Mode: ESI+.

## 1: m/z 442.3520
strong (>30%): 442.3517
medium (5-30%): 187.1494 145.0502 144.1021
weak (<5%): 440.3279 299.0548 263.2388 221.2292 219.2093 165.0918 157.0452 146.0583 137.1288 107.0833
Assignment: By mass alone: 144.1021 C7H14NO2+. RT 530 s.

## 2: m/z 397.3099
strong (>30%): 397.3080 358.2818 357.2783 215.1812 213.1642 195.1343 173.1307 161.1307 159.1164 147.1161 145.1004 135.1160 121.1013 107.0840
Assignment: Likely formula C27H44O4 ([M+H-2H2O]+, ion C27H41O2+). Likely class: Steroids and steroid derivatives. (p = 0.76). RT 511 s.
Peaks: 121.1013 C9H13+; 135.1160 C10H15+; 145.1004 C11H13+; 147.1161 C11H15+; 159.1164 C12H15+; 213.1642 C16H21+; 357.2783 C24H37O2+ (loss of C3H4); 397.3080 C27H41O2+ (precursor)
Possible structures for C27H44O4 [M+H-2H2O]+ (probability): C=CCOC(=O)CCC(C)C1CCC2C3CCC4CC(O)CCC4(C)C3CC(O)C12C 0.30; C=CCC1C(O)C2C3CCC(C(C)CCC(=O)O)C3(C)CCC2C2(C)CCC(O)CC12 0.07; Isolithocholic acid, acetate-methyl ester, COC(=O)CCC(C)C1CCC2C3CCC4CC(OC(C)=O)CCC4(C)C3CCC12C 0.03; something else 0.60

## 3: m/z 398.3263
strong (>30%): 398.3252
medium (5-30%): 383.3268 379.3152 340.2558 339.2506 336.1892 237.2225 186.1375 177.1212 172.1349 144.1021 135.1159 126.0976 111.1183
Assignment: Tentative composition C23H44NO4+. RT 537 s.

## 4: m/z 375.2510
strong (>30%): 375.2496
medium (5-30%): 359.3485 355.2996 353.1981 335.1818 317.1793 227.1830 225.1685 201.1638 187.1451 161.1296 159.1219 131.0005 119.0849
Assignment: Tentative composition C23H35O4+. This scan alone may not settle the call. Much of the strong signal is not assigned to this ion. RT 610 s.

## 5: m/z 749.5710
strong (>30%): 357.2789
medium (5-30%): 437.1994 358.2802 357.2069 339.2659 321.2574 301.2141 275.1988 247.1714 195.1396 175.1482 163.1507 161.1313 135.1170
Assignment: Tentative composition C48H77O6+. (p = 0.80). RT 493 s.
Peaks: 135.1170 C10H15+; 161.1313 C12H17+; 175.1482 C13H19+; 275.1988 C18H27O2+; 301.2141 C20H29O2+; 321.2574 C24H33+; 339.2659 C24H35O+; 357.2069 C22H29O4+; 357.2789 C24H37O2+

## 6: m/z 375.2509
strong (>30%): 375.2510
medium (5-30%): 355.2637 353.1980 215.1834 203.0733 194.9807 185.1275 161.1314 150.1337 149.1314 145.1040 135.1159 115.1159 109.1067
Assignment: Tentative composition C23H35O4+. This scan alone may not settle the call. Much of the strong signal is not assigned to this ion. RT 597 s.

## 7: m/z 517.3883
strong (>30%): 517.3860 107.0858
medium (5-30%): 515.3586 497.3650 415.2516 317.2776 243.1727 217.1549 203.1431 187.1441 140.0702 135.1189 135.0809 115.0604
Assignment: Tentative composition C32H53O5+. Much of the strong signal is not assigned to this ion. RT 601 s.

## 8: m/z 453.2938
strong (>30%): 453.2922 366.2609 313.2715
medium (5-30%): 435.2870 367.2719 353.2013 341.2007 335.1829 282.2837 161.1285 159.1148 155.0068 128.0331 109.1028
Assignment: Tentative composition C22H42N2NaO6+. Another ion of the same compound would help confirm this. RT 554 s.

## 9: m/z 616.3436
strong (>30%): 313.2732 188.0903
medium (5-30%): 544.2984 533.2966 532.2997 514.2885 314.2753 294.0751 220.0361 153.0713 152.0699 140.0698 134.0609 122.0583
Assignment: Likely formula C27H54NO12P ([M+H]+, ion C27H55NO12P+). Likely class: Glycerophospholipids. (p = 0.86). RT 531 s.
Peaks: 140.0698 C7H10NO2+; 152.0699 C8H10NO2+; 188.0903 C8H14NO4+; 220.0361 C7H11NO5P+; 313.2732 C19H37O3+
Possible structures for C27H54NO12P [M+H]+ (probability): CCCCCCCCCCCCCCCC(=O)OCC(O)COP(=O)(O)OCCNCC1(O)OCC(O)C(O)C1O 0.41; CCCCCCCCCCCCCCCC(=O)OC(CO)COP(=O)(O)OCCNCC1(O)OCC(O)C(O)C1O 0.13; something else 0.46

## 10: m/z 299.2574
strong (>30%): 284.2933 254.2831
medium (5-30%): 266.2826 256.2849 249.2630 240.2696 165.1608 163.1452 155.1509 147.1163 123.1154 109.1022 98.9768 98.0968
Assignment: Tentative composition C18H35O3+. This scan alone may not settle the call. Much of the strong signal is not assigned to this ion. RT 521 s.

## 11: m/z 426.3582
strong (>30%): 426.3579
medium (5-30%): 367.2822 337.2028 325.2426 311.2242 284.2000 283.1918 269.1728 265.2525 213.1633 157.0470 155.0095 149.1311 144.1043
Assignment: Ion formula C25H48NO4+; adduct and structure open. This scan alone may not settle the call. RT 586 s.

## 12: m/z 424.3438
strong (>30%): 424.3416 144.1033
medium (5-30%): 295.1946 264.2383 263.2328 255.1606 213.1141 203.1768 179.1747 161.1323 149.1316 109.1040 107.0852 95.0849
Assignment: Tentative composition C25H46NO4+. This scan alone may not settle the call. RT 552 s.

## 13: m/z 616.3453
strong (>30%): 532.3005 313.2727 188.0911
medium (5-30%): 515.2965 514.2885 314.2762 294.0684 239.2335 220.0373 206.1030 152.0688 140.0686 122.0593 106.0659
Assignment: Likely formula C27H54NO12P ([M+H]+, ion C27H55NO12P+). Likely class: Glycerophospholipids. (p = 0.88). RT 528 s.
Peaks: 122.0593 C7H8NO+; 188.0911 C8H14NO4+; 220.0373 C7H11NO5P+; 313.2727 C19H37O3+; 515.2965 C23H48O10P+; 532.3005 C26H47NO8P+ (loss of CH8O4)
Possible structures for C27H54NO12P [M+H]+ (probability): CCCCCCCCCCCCCCCC(=O)OCC(O)COP(=O)(O)OCCNCC1(O)OCC(O)C(O)C1O 0.41; CCCCCCCCCCCCCCCC(=O)OC(CO)COP(=O)(O)OCCNCC1(O)OCC(O)C(O)C1O 0.13; something else 0.46

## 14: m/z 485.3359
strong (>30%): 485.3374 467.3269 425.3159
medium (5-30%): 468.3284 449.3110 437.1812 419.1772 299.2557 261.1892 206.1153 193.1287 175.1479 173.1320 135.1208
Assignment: Tentative composition C29H45N2O4+. RT 535 s.

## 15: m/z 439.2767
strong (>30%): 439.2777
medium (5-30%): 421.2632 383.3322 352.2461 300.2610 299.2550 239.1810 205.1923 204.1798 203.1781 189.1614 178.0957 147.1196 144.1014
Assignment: Tentative composition C21H40N2NaO6+. Another ion of the same compound would help confirm this. RT 528 s.

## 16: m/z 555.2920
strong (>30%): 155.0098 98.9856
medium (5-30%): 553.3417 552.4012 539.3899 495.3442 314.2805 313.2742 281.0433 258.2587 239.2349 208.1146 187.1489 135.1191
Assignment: Tentative composition C25H48O11P+. This scan alone may not settle the call. RT 533 s.

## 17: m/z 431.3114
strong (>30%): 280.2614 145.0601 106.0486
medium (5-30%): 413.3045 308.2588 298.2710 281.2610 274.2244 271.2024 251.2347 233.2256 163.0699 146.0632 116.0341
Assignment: Tentatively N-3-hydroxy-13-methyl-hexadecanoyl glycyl-serine, CC(C)CCCCCCCCCCCC(O)CC(=O)NCC(=O)NC(CO)C(=O)O or a related isomer (C22H42N2O6, [M+H]+). Likely class: Carboxylic acids and derivatives. (p = 0.61). RT 551 s.
Peaks: 116.0341 C4H6NO3+; 145.0601 C5H9N2O3+; 163.0699 C5H11N2O4+; 233.2256 C17H29+; 271.2024 C14H27N2O3+; 280.2614 C18H34NO+; 308.2588 C19H34NO2+
Possible structures for C22H42N2O6 [M+H]+ (probability): N-3-hydroxy-13-methyl-hexadecanoyl glycyl-serine, CC(C)CCCCCCCCCCCC(O)CC(=O)NCC(=O)NC(CO)C(=O)O 0.61; CCCCCCCCCCCCCCC(O)CC(=O)NCC(=O)NC(CO)C(=O)O (in silico) 0.04; something else 0.35

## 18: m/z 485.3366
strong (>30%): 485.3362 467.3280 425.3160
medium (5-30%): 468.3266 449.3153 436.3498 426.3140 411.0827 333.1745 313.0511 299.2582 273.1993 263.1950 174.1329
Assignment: Tentative composition C29H45N2O4+. (p = 0.87). RT 534 s.
Peaks: 263.1950 C12H27N2O4+; 299.2582 C18H35O3+; 425.3160 C27H41N2O2+ (loss of C2H4O2); 426.3140 C28H42O3+•; 449.3153 C29H41N2O2+ (loss of 2 H2O); 467.3280 C29H43N2O3+ (loss of H2O); 485.3362 C29H45N2O4+ (precursor)

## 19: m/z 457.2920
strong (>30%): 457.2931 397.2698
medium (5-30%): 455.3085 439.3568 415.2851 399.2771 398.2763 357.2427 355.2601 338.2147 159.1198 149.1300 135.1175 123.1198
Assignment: Tentative composition C26H42NaO5+. (p = 0.89). RT 583 s.
Peaks: 355.2601 C22H36NaO2+; 357.2427 C23H33O3+; 397.2698 C24H38NaO3+ (loss of C2H4O2); 398.2763 C24H39NaO3+•; 415.2851 C26H39O4+ (loss of H3NaO); 457.2931 C26H42NaO5+ (precursor)

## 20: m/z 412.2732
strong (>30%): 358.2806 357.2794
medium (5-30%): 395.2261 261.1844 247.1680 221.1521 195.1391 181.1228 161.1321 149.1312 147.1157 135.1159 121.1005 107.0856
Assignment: By mass alone: 161.1321 C12H17+, 149.1312 C11H17+, 147.1157 C11H15+, 135.1159 C10H15+, 121.1005 C9H13+, 107.0856 C8H11+. RT 504 s.

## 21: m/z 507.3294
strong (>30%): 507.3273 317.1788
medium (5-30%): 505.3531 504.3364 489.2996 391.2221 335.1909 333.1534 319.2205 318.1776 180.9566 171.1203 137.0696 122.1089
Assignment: Unassigned. RT 609 s.

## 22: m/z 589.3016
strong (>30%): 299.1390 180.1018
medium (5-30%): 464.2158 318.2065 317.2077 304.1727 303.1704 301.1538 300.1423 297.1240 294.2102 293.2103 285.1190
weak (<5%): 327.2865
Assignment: Tentatively C=CC1=C(C)C(Cc2[nH]c(Cc3[nH]c(C=C4NC(=O)C(C)=C4CC)c(C)c3CCC(=O)O)c(CCC(=O)O)c2C)NC1=O or a related isomer (C33H40N4O6, [M+H]+). Likely class: Tetrapyrroles and derivatives. (p = 0.50). RT 570 s.
Peaks: 180.1018 C10H14NO2+; 285.1190 C11H17N4O5+; 293.2103 C18H29O3+; 297.1240 C17H17N2O3+; 299.1390 C17H19N2O3+; 301.1538 C17H21N2O3+; 303.1704 C17H23N2O3+; 317.2077 C15H29N2O5+; 318.2065 C19H28NO3+; 464.2158 C26H30N3O5+

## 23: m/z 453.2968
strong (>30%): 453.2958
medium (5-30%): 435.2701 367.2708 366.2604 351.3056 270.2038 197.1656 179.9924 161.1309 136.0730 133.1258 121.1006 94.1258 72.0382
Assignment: Tentative composition C27H42NaO4+. Another ion of the same compound would help confirm this. RT 563 s.

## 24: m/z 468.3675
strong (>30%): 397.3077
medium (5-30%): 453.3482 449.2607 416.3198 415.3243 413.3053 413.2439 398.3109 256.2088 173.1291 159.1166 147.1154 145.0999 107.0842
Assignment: Ion formula C27H50NO5+; adduct and structure open. RT 512 s.

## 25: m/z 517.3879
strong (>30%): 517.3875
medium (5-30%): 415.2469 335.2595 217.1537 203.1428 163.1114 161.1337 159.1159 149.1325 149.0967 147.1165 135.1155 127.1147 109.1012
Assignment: Tentative composition C32H53O5+. (p = 0.83). RT 592 s.
Peaks: 109.1012 C8H13+; 135.1155 C10H15+; 147.1165 C11H15+; 149.0967 C10H13O+; 149.1325 C11H17+; 159.1159 C12H15+; 163.1114 C11H15O+; 203.1428 C14H19O+; 517.3875 C32H53O5+ (precursor)

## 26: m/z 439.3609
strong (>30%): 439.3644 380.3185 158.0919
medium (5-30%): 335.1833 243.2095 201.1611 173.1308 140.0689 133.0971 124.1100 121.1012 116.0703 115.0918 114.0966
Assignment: Tentative composition C24H47N4O3+. This scan alone may not settle the call. RT 542 s.

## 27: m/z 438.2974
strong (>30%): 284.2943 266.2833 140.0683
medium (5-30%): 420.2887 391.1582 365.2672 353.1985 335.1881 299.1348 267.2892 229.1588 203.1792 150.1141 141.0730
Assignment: Tentative composition C21H45NO6P+. (p = 0.54). RT 559 s.
Peaks: 203.1792 C15H23+; 229.1588 C16H21O+; 266.2833 C18H36N+; 284.2943 C18H38NO+
Possible structures for C21H44NO6P [M+H]+ (probability): CCCCCCCCCCCCCCCC(O)C(COP(=O)(O)OC)NC(C)=O 0.20; something else 0.80

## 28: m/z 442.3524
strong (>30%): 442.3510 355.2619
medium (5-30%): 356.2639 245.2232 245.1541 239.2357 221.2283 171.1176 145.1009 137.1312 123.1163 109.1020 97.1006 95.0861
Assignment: By mass alone: 145.1009 C11H13+, 137.1312 C10H17+, 123.1163 C9H15+, 97.1006 C7H13+, 95.0861 C7H11+. RT 549 s.

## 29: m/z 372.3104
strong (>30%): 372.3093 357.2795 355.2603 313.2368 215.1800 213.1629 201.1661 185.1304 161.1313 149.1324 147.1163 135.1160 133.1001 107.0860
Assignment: Ion formula C21H42NO4+; adduct and structure open. This scan alone may not settle the call. (p = 0.94). RT 517 s.
Peaks: 107.0860 C8H11+; 133.1001 C10H13+; 135.1160 C10H15+; 147.1163 C11H15+; 149.1324 C11H17+; 161.1313 C12H17+; 313.2368 C18H33O4+ (loss of C3H9N); 372.3093 C21H42NO4+ (precursor)

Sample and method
Listed for the study as a whole: Homo sapiens, Rattus norvegicus
Instrument: maXis
Preparation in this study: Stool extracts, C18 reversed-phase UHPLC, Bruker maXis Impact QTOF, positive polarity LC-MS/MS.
Material: stool
Method: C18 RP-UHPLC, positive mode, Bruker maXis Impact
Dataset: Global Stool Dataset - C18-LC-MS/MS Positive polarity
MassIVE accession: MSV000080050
